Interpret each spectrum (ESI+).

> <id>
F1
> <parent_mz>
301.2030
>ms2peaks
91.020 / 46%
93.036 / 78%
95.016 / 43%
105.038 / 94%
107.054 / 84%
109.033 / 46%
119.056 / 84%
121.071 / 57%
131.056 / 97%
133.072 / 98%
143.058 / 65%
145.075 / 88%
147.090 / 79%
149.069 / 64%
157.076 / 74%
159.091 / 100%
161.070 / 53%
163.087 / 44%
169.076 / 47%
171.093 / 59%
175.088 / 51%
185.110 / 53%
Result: Small ions: 157.076 C10H9N2+. RT = 5.2 min

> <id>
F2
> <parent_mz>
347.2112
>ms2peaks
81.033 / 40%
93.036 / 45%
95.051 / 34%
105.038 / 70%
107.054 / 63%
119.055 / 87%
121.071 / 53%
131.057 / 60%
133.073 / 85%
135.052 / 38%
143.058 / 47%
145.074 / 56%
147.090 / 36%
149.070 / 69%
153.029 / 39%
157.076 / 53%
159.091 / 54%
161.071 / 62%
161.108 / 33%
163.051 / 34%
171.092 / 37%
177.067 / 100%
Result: Small ions: 171.092 C11H11N2+, 161.108 C10H13N2+, 157.076 C10H9N2+, 81.033 C5H5O+. RT = 5.2 min

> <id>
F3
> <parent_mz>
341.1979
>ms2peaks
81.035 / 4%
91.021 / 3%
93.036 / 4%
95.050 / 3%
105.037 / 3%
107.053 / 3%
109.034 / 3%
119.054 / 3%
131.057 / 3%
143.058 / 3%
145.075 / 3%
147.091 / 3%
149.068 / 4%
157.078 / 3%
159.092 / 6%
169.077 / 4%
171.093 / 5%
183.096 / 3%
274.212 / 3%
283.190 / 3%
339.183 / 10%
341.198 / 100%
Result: Small ions: 169.077 C11H9N2+. RT = 5.2 min

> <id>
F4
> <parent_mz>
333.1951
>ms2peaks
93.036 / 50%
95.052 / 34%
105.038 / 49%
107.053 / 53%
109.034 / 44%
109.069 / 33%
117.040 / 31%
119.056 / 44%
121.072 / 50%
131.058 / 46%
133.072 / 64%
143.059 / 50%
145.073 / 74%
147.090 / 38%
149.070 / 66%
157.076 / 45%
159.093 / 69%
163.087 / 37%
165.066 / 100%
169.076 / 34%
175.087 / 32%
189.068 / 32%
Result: Small ions: 157.076 C10H9N2+. RT = 5.1 min

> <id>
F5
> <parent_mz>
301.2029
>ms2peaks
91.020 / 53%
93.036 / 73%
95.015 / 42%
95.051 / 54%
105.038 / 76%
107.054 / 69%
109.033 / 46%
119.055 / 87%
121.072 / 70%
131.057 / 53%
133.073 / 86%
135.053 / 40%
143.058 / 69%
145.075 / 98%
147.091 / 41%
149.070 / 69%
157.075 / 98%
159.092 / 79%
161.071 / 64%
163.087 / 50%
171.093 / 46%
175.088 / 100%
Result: Small ions: 157.075 C10H9N2+. RT = 5.1 min

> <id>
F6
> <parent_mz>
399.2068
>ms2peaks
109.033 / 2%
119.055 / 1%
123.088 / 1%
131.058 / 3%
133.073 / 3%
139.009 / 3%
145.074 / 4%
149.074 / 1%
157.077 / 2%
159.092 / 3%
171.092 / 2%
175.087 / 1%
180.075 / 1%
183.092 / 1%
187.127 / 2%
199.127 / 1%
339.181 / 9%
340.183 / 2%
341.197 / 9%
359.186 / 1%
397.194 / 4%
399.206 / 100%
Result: Small ions: 171.092 C11H11N2+, 157.077 C10H9N2+. RT = 5.1 min

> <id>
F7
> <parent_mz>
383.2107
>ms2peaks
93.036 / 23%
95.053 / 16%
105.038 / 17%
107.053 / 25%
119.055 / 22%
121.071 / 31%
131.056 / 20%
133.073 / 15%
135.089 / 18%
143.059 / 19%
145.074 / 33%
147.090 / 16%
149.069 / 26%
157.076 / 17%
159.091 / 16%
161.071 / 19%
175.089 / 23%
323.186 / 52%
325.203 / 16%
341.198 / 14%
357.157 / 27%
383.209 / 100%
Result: Mass differences fit C2H2O to 341.198. Small ions: 161.071 C9H9N2O+, 157.076 C10H9N2+. RT = 5.2 min

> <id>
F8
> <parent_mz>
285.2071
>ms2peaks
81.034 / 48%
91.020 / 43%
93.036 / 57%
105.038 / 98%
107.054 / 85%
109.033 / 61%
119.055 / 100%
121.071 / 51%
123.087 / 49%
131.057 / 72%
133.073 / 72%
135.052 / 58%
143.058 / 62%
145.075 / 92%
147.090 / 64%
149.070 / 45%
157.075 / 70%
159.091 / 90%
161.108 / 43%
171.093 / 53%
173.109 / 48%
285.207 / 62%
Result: Small ions: 81.034 C5H5O+. RT = 5.2 min

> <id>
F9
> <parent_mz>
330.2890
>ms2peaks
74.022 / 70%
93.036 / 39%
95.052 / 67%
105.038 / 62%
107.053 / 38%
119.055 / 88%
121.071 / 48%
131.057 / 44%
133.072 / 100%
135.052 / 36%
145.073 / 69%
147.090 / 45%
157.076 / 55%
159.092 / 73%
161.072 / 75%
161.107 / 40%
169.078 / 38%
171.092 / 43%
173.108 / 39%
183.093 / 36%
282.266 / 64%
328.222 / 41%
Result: Small ions: 161.107 C10H13N2+. RT = 5.2 min

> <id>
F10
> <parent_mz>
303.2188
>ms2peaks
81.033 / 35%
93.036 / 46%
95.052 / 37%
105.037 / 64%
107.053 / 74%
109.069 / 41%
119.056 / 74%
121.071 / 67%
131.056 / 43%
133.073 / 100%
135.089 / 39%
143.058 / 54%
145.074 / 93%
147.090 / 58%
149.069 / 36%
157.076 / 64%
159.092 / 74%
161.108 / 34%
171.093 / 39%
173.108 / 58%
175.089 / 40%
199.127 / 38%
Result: Small ions: 161.108 C10H13N2+, 157.076 C10H9N2+, 81.033 C5H5O+. RT = 5.1 min

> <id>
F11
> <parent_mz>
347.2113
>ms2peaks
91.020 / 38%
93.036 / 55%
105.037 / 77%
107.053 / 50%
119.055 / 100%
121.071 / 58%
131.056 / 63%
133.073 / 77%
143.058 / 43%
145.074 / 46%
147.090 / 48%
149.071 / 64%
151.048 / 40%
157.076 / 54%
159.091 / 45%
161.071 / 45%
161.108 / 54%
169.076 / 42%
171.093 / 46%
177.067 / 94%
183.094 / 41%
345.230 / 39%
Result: Small ions: 157.076 C10H9N2+. RT = 5.3 min

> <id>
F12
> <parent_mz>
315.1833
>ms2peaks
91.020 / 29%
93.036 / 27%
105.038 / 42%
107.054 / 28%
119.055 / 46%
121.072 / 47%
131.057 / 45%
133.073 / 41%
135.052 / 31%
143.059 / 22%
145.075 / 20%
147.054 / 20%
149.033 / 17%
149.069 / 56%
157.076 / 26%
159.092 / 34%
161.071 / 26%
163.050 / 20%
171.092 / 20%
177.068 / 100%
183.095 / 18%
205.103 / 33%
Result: Small ions: 157.076 C10H9N2+. RT = 5.2 min

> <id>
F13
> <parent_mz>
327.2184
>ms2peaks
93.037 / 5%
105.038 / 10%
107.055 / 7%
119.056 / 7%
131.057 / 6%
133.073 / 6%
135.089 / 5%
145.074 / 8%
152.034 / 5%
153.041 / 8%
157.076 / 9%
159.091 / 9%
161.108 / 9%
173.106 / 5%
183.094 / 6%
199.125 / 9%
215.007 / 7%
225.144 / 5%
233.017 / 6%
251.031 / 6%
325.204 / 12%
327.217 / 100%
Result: Small ions: 157.076 C10H9N2+. RT = 5.3 min

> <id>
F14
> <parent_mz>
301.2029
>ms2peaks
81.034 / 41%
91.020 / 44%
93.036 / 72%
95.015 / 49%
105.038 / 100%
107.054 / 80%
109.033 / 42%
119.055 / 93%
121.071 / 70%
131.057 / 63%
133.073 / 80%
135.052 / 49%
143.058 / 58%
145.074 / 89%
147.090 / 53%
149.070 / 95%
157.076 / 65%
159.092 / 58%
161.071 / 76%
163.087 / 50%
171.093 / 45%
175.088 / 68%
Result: Small ions: 157.076 C10H9N2+, 81.034 C5H5O+. RT = 5.2 min

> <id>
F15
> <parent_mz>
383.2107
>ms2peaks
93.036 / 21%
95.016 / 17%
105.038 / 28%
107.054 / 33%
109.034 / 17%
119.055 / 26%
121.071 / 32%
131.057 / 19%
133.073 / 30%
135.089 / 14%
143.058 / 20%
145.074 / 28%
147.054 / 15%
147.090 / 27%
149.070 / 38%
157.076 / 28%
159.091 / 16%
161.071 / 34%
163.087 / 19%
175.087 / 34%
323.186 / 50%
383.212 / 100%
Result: Small ions: 157.076 C10H9N2+. RT = 5.1 min

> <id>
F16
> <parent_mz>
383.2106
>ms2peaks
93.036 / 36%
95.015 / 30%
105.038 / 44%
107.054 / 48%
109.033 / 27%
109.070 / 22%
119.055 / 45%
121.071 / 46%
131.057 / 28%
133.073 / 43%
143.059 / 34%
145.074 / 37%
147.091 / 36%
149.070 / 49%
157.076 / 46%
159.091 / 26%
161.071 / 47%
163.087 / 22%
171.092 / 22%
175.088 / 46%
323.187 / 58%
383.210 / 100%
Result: Small ions: 157.076 C10H9N2+. RT = 5.1 min

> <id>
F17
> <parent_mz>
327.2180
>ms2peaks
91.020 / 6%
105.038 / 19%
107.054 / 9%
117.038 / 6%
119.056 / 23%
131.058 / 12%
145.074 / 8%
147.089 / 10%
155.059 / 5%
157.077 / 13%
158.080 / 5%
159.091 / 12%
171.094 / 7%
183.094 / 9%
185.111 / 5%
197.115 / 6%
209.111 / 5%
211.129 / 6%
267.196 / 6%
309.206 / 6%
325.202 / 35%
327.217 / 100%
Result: Mass differences fit H2O to 309.206, C2H4O2 to 267.196. RT = 5.3 min

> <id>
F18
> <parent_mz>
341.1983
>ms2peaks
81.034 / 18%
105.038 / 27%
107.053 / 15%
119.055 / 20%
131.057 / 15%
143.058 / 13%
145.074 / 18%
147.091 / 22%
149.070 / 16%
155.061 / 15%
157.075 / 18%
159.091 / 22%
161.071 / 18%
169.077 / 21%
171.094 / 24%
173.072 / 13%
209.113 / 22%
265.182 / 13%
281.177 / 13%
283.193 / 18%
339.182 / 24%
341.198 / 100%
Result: Mass differences fit C2H4O2 to 281.177. Small ions: 81.034 C5H5O+. RT = 5.3 min

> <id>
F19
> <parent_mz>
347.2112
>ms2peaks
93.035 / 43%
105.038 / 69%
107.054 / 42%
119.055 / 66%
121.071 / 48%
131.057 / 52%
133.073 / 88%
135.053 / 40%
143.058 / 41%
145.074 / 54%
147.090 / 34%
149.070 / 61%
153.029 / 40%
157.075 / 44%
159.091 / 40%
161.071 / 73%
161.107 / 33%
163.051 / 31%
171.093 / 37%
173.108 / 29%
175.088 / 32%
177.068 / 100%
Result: Small ions: 161.107 C10H13N2+. RT = 5.2 min

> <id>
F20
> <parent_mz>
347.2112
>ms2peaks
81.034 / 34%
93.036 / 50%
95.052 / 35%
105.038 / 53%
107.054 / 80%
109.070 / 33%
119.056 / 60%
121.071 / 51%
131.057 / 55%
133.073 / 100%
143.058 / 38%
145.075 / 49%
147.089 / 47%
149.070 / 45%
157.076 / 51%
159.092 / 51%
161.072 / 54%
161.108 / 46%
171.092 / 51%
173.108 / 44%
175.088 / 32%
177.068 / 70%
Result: Small ions: 173.108 C11H13N2+, 171.092 C11H11N2+, 161.108 C10H13N2+, 157.076 C10H9N2+. RT = 5.3 min

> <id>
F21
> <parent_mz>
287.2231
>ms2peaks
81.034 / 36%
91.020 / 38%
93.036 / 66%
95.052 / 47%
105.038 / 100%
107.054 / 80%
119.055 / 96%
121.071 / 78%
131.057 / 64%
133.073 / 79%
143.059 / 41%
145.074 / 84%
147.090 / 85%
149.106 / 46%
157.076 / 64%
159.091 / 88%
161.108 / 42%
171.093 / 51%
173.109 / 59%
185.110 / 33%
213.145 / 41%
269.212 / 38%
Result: Mass differences fit H2O to 269.212. Small ions: 161.108 C10H13N2+, 157.076 C10H9N2+, 81.034 C5H5O+. RT = 5.3 min

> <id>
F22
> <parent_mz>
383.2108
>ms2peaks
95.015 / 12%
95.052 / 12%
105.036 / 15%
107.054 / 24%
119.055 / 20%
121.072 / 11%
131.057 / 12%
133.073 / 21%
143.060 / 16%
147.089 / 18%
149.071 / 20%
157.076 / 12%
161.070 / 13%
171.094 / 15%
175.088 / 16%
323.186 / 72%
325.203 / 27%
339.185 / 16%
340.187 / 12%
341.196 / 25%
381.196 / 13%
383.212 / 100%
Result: Small ions: 157.076 C10H9N2+, 143.060 C9H7N2+. RT = 5.3 min

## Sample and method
Species: Sarcophyton trocheliophorum
Instrument: maXis
Preparation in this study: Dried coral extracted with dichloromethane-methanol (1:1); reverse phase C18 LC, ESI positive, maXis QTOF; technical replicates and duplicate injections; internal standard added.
Setting: Wonder Channel
Extract: dichloromethane-methanol (1:1)
Method: C18 reverse phase, ESI positive, maXis
Latitude and longitude as deposited: 7.18 N, 134.36 E
Material: soft coral crude extract
Data set: Sarcophyton coral samples from Palau
Accession: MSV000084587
